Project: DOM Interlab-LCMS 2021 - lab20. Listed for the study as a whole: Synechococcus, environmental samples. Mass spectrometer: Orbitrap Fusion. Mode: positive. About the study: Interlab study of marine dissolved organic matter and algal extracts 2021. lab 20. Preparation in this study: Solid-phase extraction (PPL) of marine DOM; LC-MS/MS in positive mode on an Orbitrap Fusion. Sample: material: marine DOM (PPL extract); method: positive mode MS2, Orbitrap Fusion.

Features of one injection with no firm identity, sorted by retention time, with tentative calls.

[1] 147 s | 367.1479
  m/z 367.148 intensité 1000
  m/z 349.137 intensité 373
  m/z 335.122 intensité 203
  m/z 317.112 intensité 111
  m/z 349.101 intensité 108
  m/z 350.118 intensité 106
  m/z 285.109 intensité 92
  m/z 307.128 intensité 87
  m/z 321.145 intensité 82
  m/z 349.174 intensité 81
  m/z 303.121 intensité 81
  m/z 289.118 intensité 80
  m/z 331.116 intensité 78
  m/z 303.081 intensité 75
Tentative composition C17H23N2O7+.
Peak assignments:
  367.148 precursor
  349.137 C17H21N2O6+
  335.122 C16H19N2O6+

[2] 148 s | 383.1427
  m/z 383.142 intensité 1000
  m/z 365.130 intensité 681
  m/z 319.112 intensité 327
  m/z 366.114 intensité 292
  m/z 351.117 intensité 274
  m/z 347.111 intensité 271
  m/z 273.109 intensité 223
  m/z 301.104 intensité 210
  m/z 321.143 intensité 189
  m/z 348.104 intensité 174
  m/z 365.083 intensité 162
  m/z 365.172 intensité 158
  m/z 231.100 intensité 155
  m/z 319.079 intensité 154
C17H23N2O8+; most likely C17H22N2O8 as [M+H]+. No structure assigned. This scan alone may not settle the call.
Peak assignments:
  383.142 precursor
  366.114 C17H20NO8+
  365.130 C17H21N2O7+
  351.117 C16H19N2O7+
  319.079 C16H15O7+
  273.109 C16H17O4+
  231.100 C14H15O3+

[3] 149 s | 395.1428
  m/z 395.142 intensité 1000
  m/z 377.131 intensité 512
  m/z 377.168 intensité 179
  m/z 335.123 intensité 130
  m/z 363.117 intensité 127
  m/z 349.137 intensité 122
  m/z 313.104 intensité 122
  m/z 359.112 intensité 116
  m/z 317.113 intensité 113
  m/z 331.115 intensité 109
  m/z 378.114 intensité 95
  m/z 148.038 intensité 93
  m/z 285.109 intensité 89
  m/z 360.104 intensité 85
Tentative composition C18H23N2O8+. This scan alone may not settle the call.
Peak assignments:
  395.142 precursor
  377.131 C18H21N2O7+
  363.117 C17H19N2O7+
  360.104 C18H18NO7+
  349.137 C17H21N2O6+
  285.109 C17H17O4+
  148.038 C8H6NO2+

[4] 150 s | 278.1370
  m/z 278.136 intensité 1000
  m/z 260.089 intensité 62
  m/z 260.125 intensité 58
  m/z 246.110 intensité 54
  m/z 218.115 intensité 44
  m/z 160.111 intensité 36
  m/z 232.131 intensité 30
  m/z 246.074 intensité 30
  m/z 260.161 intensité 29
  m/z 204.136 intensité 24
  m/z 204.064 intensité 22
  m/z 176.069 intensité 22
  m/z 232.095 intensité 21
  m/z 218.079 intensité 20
Ion formula C15H20NO4+; adduct and structure open.
Peak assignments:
  278.136 precursor
  246.110 C14H16NO3+
  232.131 C14H18NO2+
  232.095 C13H14NO3+
  218.115 C13H16NO2+
  218.079 C12H12NO3+
  204.136 C13H18NO+
  204.064 C11H10NO3+
  176.069 C10H10NO2+
  160.111 C11H14N+

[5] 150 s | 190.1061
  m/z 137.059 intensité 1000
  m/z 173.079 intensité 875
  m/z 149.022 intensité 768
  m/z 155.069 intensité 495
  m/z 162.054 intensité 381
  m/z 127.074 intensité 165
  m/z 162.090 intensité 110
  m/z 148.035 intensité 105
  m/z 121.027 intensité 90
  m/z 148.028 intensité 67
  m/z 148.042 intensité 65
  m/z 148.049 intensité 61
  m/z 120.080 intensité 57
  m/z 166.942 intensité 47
Tentative composition C8H16NO4+. The call may need more than this one scan.
Peak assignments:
  173.079 C8H13O4+
  155.069 C8H11O3+
  137.059 C8H9O2+
  127.074 C7H11O2+

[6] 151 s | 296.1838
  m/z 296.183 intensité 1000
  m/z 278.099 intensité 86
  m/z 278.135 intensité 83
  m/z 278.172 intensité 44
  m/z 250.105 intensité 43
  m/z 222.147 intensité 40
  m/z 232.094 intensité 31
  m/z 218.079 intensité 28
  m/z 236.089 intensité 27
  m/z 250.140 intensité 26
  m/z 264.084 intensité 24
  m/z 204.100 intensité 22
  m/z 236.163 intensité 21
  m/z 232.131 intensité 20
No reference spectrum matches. Formula: undetermined. Neutral losses: C2H4O2 to 236.163.

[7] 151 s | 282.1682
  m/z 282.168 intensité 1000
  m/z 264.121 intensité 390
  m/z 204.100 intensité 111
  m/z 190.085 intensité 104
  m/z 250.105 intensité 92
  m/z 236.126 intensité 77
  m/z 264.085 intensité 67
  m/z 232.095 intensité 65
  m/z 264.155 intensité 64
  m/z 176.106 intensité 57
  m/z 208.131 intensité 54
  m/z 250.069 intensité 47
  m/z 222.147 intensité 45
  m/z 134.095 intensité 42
C15H24NO4+; most likely C15H23NO4 as [M+H]+. No structure assigned.

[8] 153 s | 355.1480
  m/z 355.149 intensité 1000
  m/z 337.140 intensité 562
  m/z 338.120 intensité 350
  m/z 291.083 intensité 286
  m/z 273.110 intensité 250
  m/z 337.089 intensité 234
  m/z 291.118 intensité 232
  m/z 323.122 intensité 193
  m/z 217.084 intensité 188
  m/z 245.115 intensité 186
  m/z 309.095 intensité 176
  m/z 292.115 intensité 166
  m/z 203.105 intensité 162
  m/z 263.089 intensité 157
Tentative composition C16H23N2O7+. This ion alone may not settle the call.
Peak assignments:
  355.149 precursor
  323.122 C15H19N2O6+
  309.095 C15H17O7+
  292.115 C15H18NO5+
  263.089 C14H15O5+
  245.115 C15H17O3+
  217.084 C13H13O3+
  203.105 C13H15O2+

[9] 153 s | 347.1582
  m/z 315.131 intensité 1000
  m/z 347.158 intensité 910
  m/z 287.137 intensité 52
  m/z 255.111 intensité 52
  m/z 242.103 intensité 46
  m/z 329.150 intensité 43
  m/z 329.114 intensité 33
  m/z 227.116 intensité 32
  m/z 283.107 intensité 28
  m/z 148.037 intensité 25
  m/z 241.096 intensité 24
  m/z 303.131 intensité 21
[M+H]+ of C18H22N2O5; a weak lead is COc1cc(-c2nc3c(n2O)C(=O)CC(C)(C)C3)cc(OC)c1OC or something close to it.
Peak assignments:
  347.158 precursor
  315.131 C17H19N2O4+
  287.137 C16H19N2O3+
  255.111 C15H15N2O2+

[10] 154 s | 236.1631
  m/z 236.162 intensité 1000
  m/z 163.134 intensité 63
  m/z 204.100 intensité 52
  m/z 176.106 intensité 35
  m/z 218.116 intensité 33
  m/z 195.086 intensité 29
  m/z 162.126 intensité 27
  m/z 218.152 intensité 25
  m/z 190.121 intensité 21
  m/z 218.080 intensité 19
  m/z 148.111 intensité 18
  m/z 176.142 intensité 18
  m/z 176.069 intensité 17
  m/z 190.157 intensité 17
C14H22NO2+; most likely C14H21NO2 as [M+H]+. No structure assigned.
Peak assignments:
  236.162 precursor
  218.152 C14H20NO+
  190.157 C13H20N+
  190.121 C12H16NO+
  176.142 C12H18N+
  176.106 C11H14NO+
  163.134 C11H17N+•
  162.126 C11H16N+
  148.111 C10H14N+

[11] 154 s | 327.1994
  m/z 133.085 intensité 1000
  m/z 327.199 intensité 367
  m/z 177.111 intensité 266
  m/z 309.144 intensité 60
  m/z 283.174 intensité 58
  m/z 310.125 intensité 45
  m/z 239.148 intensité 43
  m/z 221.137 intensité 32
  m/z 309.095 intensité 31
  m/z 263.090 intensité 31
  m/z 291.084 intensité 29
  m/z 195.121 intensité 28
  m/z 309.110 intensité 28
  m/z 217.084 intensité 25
[M+H]+ of C14H30O8; best candidate, uncertain: heptaethylene glycol, OCCOCCOCCOCCOCCOCCOCCO. Class: Organooxygen compounds.
Structure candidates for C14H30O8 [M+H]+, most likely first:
  heptaethylene glycol, OCCOCCOCCOCCOCCOCCOCCO, p=0.62
  something else, p=0.38
Peak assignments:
  327.199 precursor
  283.174 C12H27O7+
  239.148 C10H23O6+
  177.111 C8H17O4+
  133.085 C6H13O3+

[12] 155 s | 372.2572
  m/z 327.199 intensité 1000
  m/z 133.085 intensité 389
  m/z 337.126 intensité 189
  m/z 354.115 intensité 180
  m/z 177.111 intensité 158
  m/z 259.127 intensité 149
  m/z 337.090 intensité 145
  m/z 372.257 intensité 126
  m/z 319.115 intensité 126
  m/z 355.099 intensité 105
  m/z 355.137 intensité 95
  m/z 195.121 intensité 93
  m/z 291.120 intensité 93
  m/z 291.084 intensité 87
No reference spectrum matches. Formula: undetermined. Neutral losses: C2H7N to 327.199. Small ions: 133.085 C6H13O3+.

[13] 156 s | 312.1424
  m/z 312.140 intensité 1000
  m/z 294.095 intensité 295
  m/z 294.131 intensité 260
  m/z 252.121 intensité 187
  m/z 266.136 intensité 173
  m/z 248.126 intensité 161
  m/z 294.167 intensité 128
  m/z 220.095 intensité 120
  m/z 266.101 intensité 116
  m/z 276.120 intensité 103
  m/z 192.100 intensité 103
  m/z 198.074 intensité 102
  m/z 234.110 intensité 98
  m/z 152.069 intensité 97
C15H22NO6+; most likely C15H21NO6 as [M+H]+. No structure assigned. This scan alone may not settle the call.
Peak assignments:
  312.140 precursor
  294.131 C15H20NO5+
  276.120 C15H18NO4+
  266.136 C14H20NO4+
  266.101 C13H16NO5+
  252.121 C13H18NO4+
  248.126 C14H18NO3+
  234.110 C13H16NO3+
  220.095 C12H14NO3+
  198.074 C9H12NO4+
  192.100 C11H14NO2+
  152.069 C8H10NO2+

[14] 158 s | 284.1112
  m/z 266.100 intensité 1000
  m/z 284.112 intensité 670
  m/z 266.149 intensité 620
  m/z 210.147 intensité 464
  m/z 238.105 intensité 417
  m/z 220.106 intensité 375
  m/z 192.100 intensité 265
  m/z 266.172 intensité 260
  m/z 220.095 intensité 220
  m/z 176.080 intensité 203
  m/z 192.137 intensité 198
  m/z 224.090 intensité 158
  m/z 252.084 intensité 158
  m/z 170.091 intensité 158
C13H18NO6+; most likely C13H17NO6 as [M+H]+. No structure assigned.
Peak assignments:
  284.112 precursor
  266.100 C13H16NO5+
  252.084 C12H14NO5+
  238.105 C12H16NO4+
  224.090 C11H14NO4+
  220.095 C12H14NO3+
  192.100 C11H14NO2+

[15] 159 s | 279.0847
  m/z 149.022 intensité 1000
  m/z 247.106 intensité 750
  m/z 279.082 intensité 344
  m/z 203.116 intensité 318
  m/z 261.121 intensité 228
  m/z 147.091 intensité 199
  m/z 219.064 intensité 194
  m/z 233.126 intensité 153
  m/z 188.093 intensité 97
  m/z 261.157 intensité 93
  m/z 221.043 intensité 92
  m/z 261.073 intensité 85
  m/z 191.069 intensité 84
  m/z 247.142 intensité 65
Tentative composition C14H15O6+. The call may need more than this one scan.

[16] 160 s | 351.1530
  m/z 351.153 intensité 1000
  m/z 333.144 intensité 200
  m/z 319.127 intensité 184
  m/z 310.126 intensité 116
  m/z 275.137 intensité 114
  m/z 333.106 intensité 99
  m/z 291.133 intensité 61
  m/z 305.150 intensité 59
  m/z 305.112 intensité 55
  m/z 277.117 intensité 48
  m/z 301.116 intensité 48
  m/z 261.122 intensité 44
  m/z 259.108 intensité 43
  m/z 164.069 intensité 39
Ion formula C17H23N2O6+; adduct and structure open. This scan alone may not settle the call.
Peak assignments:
  351.153 precursor
  319.127 C16H19N2O5+
  310.126 C15H20NO6+
  305.112 C15H17N2O5+
  301.116 C16H17N2O4+
  277.117 C14H17N2O4+
  275.137 C15H19N2O3+
  261.122 C14H17N2O3+
  164.069 C9H10NO2+

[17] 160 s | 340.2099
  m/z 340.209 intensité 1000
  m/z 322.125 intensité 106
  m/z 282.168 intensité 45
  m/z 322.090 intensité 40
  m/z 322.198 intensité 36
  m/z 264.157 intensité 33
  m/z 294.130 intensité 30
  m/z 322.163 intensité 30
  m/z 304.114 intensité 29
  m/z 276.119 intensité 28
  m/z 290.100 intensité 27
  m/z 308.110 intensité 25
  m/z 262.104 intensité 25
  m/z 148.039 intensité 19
Tentative composition C18H30NO5+.

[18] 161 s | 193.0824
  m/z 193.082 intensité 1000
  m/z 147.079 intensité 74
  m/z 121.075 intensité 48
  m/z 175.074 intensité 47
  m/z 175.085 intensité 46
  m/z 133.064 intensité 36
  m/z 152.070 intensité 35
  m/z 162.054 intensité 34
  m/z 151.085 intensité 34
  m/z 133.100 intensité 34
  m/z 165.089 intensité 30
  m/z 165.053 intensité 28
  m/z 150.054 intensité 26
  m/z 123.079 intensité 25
Tentative composition C9H14NaO3+. The call may need more than this one scan.

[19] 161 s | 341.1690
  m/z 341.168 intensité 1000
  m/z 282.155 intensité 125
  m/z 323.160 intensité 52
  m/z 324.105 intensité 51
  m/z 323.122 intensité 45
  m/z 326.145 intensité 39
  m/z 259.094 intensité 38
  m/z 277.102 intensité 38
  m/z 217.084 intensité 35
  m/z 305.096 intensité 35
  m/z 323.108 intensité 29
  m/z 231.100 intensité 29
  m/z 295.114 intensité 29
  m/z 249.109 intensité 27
Tentative composition C16H25N2O6+.
Peak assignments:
  341.168 precursor
  326.145 C15H22N2O6+•
  295.114 C15H19O6+
  282.155 C14H22N2O4+•
  259.094 C15H15O4+
  249.109 C14H17O4+
  231.100 C14H15O3+
  217.084 C13H13O3+

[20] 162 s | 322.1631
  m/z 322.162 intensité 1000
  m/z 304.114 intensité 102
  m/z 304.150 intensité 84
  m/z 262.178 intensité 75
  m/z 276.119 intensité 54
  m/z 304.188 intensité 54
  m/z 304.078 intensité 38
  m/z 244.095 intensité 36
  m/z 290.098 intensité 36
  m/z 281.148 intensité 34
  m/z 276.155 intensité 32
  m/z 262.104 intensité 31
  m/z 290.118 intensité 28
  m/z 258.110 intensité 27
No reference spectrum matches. Formula: undetermined.

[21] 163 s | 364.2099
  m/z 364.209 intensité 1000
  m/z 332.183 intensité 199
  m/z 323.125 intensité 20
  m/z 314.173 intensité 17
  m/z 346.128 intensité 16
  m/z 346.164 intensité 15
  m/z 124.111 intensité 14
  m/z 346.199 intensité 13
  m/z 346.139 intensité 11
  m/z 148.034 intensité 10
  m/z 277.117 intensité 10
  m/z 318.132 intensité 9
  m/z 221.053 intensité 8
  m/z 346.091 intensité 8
C20H30NO5+; most likely C20H29NO5 as [M+H]+. No structure assigned.
Peak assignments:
  364.209 precursor
  346.199 C20H28NO4+
  332.183 C19H26NO4+
  314.173 C19H24NO3+
  124.111 C8H14N+

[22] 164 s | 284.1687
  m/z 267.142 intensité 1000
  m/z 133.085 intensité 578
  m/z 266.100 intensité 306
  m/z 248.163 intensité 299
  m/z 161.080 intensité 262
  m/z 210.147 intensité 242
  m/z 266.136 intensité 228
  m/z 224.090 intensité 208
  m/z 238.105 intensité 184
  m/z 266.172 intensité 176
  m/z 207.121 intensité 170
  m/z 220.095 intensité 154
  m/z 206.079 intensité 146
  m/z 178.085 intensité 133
C11H26NO7+; most likely C11H22O7 as [M+NH4]+. No structure assigned.

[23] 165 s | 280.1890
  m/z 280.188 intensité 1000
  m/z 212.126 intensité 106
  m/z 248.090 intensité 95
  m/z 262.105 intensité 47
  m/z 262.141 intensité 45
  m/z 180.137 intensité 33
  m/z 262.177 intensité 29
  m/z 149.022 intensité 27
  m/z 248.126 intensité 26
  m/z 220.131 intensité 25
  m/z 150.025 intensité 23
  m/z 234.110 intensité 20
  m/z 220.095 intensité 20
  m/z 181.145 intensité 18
Tentative composition C16H26NO3+.

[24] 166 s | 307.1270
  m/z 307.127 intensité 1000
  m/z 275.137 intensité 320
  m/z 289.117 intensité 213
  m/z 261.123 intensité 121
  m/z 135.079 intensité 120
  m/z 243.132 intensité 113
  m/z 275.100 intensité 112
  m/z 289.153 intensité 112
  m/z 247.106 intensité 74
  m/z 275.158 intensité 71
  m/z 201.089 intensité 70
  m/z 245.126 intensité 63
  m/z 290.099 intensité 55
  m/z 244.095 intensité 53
Ion formula C15H19N2O5+; adduct and structure open.
Peak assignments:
  307.127 precursor
  290.099 C15H16NO5+
  275.100 C14H15N2O4+
  247.106 C13H15N2O3+
  245.126 C14H17N2O2+
  244.095 C14H14NO3+
  201.089 C13H13O2+
  135.079 C9H11O+

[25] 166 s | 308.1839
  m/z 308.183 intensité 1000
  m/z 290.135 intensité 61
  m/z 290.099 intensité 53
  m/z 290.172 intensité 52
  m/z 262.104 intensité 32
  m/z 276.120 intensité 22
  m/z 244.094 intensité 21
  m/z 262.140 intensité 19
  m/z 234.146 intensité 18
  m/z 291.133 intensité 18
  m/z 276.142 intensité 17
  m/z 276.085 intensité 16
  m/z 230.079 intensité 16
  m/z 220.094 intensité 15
Tentative composition C17H26NO4+. The call may need more than this one scan.

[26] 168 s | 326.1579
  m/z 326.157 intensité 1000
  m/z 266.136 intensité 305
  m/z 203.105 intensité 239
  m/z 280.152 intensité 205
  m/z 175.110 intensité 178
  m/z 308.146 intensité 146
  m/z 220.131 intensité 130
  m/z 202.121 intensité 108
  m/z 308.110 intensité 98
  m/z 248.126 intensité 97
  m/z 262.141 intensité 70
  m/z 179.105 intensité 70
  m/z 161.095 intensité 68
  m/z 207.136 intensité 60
Tentative composition C16H24NO6+. This scan alone may not settle the call.
Peak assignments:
  326.157 precursor
  308.146 C16H22NO5+
  280.152 C15H22NO4+
  266.136 C14H20NO4+
  262.141 C15H20NO3+
  248.126 C14H18NO3+
  220.131 C13H18NO2+
  207.136 C13H19O2+
  203.105 C13H15O2+
  202.121 C13H16NO+
  179.105 C11H15O2+
  175.110 C12H15O+
  161.095 C11H13O+

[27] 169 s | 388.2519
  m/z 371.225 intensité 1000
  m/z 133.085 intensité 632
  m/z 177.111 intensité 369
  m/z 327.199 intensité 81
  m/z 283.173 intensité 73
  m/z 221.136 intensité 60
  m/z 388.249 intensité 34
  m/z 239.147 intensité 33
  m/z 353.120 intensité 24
Likely Octaethylene glycol, OCCOCCOCCOCCOCCOCCOCCOCCO (C16H34O9, [M+NH4]+). Class: Organooxygen compounds.
Structure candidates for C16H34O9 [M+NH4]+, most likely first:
  Octaethylene glycol, OCCOCCOCCOCCOCCOCCOCCOCCO, p=0.86
  something else, p=0.14
Peak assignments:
  388.249 precursor
  371.225 C16H35O9+
  327.199 C14H31O8+
  283.173 C12H27O7+
  177.111 C8H17O4+
  133.085 C6H13O3+

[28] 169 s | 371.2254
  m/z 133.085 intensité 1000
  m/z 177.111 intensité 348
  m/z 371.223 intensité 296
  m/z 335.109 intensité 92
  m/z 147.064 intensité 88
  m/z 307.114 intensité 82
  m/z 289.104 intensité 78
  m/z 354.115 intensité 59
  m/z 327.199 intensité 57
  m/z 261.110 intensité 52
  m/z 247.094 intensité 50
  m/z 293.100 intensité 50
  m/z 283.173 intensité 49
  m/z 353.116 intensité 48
[M+H]+ of C16H34O9; best candidate, uncertain: Octaethylene glycol, OCCOCCOCCOCCOCCOCCOCCOCCO.
Structure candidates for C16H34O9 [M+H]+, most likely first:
  Octaethylene glycol, OCCOCCOCCOCCOCCOCCOCCOCCO, p=0.53
  something else, p=0.47
Peak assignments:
  371.223 precursor
  327.199 C14H31O8+
  283.173 C12H27O7+
  177.111 C8H17O4+
  147.064 C6H11O4+
  133.085 C6H13O3+

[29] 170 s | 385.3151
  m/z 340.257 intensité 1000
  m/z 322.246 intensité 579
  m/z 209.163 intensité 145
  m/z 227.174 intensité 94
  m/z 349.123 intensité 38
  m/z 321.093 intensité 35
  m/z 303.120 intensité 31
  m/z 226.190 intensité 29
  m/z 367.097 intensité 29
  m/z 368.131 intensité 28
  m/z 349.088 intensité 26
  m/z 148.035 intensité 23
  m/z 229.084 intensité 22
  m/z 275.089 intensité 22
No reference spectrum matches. Ranked ion formulas (unconfirmed): C20H41N4O3+ 0.34. Neutral losses: C2H7N to 340.257.
